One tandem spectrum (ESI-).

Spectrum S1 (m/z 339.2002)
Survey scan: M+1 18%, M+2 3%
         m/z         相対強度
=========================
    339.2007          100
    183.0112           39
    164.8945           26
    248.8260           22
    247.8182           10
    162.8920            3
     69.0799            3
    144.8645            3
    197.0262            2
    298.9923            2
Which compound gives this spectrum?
C19H31O3S-; most likely C19H32O3S as [M-H]-. No structure assigned. Eluted at 0.1 min. CE 40.

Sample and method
Organism: Mus musculus
Acquired on: Thermo Q Exactive Plus Orbitrap
Treatment: sham surgery (control)
Time: 8 weeks post-surgery
Material: heart
Genotype: Fgf21 floxed control (wild type)
Method: negative ion mode, reversed phase C18
This injection: surgery: Sham
Study: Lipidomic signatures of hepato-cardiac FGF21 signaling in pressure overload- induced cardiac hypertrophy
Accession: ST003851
